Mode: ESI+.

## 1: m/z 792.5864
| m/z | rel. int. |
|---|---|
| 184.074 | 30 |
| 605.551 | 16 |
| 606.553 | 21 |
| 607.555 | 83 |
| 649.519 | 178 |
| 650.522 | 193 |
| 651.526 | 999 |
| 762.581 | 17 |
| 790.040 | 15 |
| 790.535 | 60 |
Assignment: Best ion formula, uncertain: C46H83NO7P+. Likely class: Glycerophospholipids. Estimated probability 0.82. Eluted at 6.3 min.

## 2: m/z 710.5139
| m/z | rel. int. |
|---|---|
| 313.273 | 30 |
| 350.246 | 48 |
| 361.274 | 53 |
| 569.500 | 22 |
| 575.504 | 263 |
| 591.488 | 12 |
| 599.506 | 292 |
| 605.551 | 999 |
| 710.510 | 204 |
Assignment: Best ion formula, uncertain: C40H73NO7P+. This scan alone may not settle the call. Estimated probability 0.77. Eluted at 6.4 min.
Peaks: m/z 361.274 C23H37O3+; m/z 575.504 C37H67O4+; m/z 599.506 C39H67O4+; m/z 605.551 C39H73O4+; m/z 710.510 C40H73NO7P+ (precursor)

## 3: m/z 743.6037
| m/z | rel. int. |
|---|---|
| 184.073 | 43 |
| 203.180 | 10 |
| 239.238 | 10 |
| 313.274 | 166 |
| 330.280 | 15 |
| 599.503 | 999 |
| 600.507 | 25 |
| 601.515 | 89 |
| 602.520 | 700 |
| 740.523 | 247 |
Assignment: Formula candidates: C42H84N2O6P+ (87% of fragment height). Eluted at 6.4 min.

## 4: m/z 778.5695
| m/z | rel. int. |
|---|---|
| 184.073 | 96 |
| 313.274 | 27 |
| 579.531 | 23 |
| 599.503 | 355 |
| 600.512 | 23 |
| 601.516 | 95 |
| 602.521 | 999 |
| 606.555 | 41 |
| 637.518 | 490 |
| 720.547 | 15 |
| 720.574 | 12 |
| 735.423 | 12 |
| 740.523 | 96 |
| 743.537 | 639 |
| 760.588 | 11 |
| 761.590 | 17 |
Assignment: Best ion formula, uncertain: C45H81NO7P+. Eluted at 6.4 min.
Peaks: m/z 184.073 C5H15NO4P+; m/z 599.503 C39H67O4+; m/z 743.537 C45H76O6P+

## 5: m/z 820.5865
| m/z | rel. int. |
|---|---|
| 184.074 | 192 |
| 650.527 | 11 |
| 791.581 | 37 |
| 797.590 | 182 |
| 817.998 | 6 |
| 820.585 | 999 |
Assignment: Best ion formula, uncertain: C47H83NO8P+. Estimated probability 0.64. Eluted at 6.4 min.
Peaks: m/z 184.074 C5H15NO4P+; m/z 820.585 C47H83NO8P+ (precursor)

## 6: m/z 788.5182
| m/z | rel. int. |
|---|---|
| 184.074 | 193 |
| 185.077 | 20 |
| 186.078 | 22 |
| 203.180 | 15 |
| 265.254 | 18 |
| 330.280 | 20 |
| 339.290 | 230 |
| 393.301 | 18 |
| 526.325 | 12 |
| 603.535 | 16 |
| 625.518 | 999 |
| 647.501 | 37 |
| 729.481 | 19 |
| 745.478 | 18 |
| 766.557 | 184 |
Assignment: Best ion formula, uncertain: C45H75NO8P+. Estimated probability 0.53. Eluted at 6.5 min.
Peaks: m/z 184.074 C5H15NO4P+; m/z 339.290 C21H39O3+; m/z 625.518 C41H69O4+

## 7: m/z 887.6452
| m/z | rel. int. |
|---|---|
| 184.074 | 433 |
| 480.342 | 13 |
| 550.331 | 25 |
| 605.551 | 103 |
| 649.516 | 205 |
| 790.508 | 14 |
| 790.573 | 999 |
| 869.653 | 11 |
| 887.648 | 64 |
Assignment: Probably PC 40:4;O2, C48H88NO10P, as [M+NH4]+. Estimated probability 0.72. Eluted at 6.5 min.
Peaks: m/z 184.074 C5H15NO4P+; m/z 790.573 C46H81NO7P+; m/z 887.648 C48H92N2O10P+ (precursor)

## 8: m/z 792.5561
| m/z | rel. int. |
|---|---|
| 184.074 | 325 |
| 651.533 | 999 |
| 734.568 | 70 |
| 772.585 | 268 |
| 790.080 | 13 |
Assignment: Best ion formula, uncertain: C45H79NO8P+. This scan alone may not settle the call. Eluted at 6.5 min.

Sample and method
Source: Rattus norvegicus
Preparation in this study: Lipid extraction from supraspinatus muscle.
Setting: left shoulder
Health: rotator cuff tear
Material: supraspinatus muscle
Time: 60 days after surgery
Dataset: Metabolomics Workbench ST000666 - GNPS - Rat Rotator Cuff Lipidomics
